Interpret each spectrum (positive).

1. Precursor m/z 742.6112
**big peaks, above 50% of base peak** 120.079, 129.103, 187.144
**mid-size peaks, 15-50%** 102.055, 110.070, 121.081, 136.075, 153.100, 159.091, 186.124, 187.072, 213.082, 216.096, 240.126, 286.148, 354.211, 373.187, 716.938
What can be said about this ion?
Fragments with one fitting formula: 129.103 C6H13N2O+, 102.055 C4H8NO2+. RT 7.0 min.

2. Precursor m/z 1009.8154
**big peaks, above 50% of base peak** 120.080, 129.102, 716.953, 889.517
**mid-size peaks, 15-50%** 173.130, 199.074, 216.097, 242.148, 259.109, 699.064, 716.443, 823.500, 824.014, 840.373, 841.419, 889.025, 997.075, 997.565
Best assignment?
Fragments with one fitting formula: 120.080 C8H10N+. RT 6.9 min.

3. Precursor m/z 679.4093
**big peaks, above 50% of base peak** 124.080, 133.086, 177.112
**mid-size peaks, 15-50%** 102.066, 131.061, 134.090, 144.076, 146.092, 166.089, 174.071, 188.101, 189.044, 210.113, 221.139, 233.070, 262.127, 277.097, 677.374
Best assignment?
Best ion formula, uncertain: C30H63O16+. A better scan would help confirm this. RT 6.3 min.

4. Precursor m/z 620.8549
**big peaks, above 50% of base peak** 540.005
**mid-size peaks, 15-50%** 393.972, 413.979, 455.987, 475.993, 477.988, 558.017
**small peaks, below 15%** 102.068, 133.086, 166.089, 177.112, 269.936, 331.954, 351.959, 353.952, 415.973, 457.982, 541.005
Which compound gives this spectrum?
Likely inorganic or metal-containing ion. Estimated probability 0.80. RT 5.9 min.

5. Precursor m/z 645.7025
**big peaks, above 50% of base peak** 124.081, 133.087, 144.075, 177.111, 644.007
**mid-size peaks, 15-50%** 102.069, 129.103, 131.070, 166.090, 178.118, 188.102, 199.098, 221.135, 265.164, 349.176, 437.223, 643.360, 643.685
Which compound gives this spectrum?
Fragments with one fitting formula: 144.075 C5H10N3O2+, 129.103 C6H13N2O+. RT 5.6 min.

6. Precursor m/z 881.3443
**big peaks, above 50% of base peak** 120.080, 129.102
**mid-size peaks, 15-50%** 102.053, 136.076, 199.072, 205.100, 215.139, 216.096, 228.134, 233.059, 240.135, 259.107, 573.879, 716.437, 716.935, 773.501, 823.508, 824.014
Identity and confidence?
Fragments with one fitting formula: 136.076 C8H10NO+, 102.053 C4H8NO2+. RT 7.1 min.

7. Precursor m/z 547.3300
**big peaks, above 50% of base peak** 102.067, 124.080, 133.086 [C6H13O3+], 177.112 [C8H17O4+]
**mid-size peaks, 15-50%** 144.077, 146.093, 152.060, 166.090, 168.107, 174.073, 196.085, 233.066 [C9H13O7+], 393.209
**small peaks, below 15%** 139.050, 155.099, 221.138 [C10H21O5+], 277.096, 437.232
What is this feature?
[M+H]+ of C24H50O13; best candidate, uncertain: dodecaethylene glycol, OCCOCCOCCOCCOCCOCCOCCOCCOCCOCCOCCOCCO. Estimated probability 0.67. RT 6.4 min.
Structure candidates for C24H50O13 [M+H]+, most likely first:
- dodecaethylene glycol, OCCOCCOCCOCCOCCOCCOCCOCCOCCOCCOCCOCCO (0.67)
- other (0.33)

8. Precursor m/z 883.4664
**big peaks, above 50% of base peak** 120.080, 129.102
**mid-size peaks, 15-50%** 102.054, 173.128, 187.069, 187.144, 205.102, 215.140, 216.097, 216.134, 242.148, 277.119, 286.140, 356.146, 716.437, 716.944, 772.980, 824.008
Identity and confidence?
Fragments with one fitting formula: 120.080 C8H10N+, 102.054 C4H8NO2+. RT 6.9 min.

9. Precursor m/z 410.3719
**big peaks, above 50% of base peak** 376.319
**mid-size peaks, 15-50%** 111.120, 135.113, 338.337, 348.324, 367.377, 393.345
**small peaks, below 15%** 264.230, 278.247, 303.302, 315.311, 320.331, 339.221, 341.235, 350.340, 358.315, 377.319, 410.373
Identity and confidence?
Losses from the precursor: NH3 to 393.345. RT 8.2 min.

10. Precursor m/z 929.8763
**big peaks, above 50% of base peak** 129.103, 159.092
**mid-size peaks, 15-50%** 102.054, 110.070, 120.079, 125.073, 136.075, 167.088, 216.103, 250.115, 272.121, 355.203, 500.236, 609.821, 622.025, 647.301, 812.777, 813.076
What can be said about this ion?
Fragments with one fitting formula: 129.103 C6H13N2O+, 102.054 C4H8NO2+. RT 7.2 min.

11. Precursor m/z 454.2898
**big peaks, above 50% of base peak** 313.273 [C19H37O3+]
**mid-size peaks, 15-50%** 239.236 [C16H31O+], 314.273
**small peaks, below 15%** 97.099, 125.002, 139.150, 158.936, 184.077 [C12H10NO+], 198.052 [C5H13NO5P+], 221.223, 268.071, 268.146, 291.856, 315.282, 335.889, 341.236, 444.165, 451.768
Identity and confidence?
Best ion formula, uncertain: C21H45NO7P+. Likely class: Glycerophospholipids. Estimated probability 0.77. RT 8.5 min.

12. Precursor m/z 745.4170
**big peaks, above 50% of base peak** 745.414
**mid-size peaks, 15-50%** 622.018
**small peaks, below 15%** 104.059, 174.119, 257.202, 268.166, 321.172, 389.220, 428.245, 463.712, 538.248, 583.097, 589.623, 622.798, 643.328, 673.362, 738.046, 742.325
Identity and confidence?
Best ion formula, uncertain: C32H66NaO17+. This ion alone may not settle the call. RT 4.3 min.

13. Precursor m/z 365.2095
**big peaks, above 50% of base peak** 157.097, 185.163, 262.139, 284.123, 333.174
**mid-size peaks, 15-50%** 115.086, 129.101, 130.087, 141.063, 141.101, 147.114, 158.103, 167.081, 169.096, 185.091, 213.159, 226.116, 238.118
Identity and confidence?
Fragments with one fitting formula: 115.086 C5H11N2O+. RT 0.9 min.

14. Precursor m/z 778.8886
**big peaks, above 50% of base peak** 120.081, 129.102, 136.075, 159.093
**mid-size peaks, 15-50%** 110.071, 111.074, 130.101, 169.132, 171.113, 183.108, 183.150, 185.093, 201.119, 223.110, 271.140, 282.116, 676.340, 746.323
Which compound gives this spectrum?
Fragments with one fitting formula: 120.081 C8H10N+. RT 7.0 min.

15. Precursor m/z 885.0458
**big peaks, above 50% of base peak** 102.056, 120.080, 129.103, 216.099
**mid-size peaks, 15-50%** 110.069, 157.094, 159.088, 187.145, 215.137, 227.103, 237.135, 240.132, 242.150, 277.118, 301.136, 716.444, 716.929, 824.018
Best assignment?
Fragments with one fitting formula: 129.103 C6H13N2O+, 120.080 C8H10N+, 102.056 C4H8NO2+. RT 7.1 min.

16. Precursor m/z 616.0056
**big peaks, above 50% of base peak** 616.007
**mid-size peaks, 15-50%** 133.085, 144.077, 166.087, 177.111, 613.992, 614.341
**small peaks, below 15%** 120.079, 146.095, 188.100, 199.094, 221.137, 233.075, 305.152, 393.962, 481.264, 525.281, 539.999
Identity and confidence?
Best ion formula, uncertain: C22H20Br2N9O3+. RT 5.5 min.

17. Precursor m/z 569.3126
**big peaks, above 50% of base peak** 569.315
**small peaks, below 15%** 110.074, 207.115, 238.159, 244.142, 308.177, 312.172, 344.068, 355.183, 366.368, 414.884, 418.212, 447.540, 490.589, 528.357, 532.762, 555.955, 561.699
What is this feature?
The ion is C24H50NaO13+. This ion alone may not settle the call. RT 3.8 min.

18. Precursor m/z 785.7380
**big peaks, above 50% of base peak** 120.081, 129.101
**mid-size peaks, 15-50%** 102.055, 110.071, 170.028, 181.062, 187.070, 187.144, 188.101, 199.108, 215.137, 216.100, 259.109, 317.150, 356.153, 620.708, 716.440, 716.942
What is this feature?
Fragments with one fitting formula: 120.081 C8H10N+, 102.055 C4H8NO2+. RT 7.0 min.

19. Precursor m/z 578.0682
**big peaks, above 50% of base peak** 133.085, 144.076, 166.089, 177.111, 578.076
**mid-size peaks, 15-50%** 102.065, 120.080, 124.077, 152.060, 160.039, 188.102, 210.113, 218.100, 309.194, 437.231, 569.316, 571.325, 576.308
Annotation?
Fragments with one fitting formula: 144.076 C5H10N3O2+, 124.077 C7H10NO+, 102.065 C3H8N3O+. RT 5.8 min.

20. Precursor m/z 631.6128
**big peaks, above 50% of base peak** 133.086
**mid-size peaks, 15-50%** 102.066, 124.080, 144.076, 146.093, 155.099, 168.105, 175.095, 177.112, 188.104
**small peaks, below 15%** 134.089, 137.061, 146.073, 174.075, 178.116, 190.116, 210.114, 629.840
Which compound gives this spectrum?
No annotation. RT 5.9 min.

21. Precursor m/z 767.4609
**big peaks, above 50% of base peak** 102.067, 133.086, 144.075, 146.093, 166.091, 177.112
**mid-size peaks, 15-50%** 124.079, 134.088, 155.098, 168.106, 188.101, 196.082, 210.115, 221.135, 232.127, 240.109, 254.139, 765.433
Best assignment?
[M+H]+ of C34H70O18; best candidate, uncertain: HO-PEG17-OH, OCCOCCOCCOCCOCCOCCOCCOCCOCCOCCOCCOCCOCCOCCOCCOCCOCCO. RT 6.4 min.

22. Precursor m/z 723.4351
**big peaks, above 50% of base peak** 133.086 [C6H13O3+], 177.113 [C8H17O4+]
**mid-size peaks, 15-50%** 102.067, 124.079, 144.076, 146.093, 155.099, 166.089, 188.103
**small peaks, below 15%** 115.074 [C6H11O2+], 134.088, 175.089, 210.115, 232.128, 254.141, 277.092 [C11H17O8+], 551.294 [C22H47O15+], 721.146
What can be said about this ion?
Likely HO-PEG16-OH, OCCOCCOCCOCCOCCOCCOCCOCCOCCOCCOCCOCCOCCOCCOCCOCCO or a close isomer (C32H66O17, [M+H]+). Estimated probability 0.87. RT 6.4 min.
Structure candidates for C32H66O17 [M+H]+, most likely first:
- HO-PEG16-OH, OCCOCCOCCOCCOCCOCCOCCOCCOCCOCCOCCOCCOCCOCCOCCOCCO (0.43)
- other (0.57)

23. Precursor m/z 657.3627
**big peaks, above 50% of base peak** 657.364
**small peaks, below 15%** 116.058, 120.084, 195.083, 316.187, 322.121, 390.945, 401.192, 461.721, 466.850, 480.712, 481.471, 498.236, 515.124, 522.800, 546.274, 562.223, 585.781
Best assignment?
Best ion formula, uncertain: C28H58NaO15+. This ion alone may not settle the call. RT 4.1 min.

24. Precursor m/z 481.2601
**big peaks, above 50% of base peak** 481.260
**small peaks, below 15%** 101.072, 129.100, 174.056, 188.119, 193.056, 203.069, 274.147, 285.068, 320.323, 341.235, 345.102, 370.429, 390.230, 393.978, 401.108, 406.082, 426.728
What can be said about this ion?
The ion is C20H42NaO11+. This ion alone may not settle the call. RT 3.5 min.

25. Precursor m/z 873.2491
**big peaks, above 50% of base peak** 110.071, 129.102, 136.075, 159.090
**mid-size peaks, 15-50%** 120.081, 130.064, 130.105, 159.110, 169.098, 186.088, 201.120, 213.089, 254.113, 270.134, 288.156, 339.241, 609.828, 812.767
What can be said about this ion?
Fragments with one fitting formula: 120.081 C8H10N+. RT 6.9 min.

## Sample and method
Sample origin: Homo sapiens
Mass spectrometer: maXis
Preparation in this study: 2013 protocol into aqueous and organic fractions; UPLC-QTOF MS on a maXis instrument.
Sample: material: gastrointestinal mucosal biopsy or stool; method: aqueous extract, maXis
Project: Human dataset
Repository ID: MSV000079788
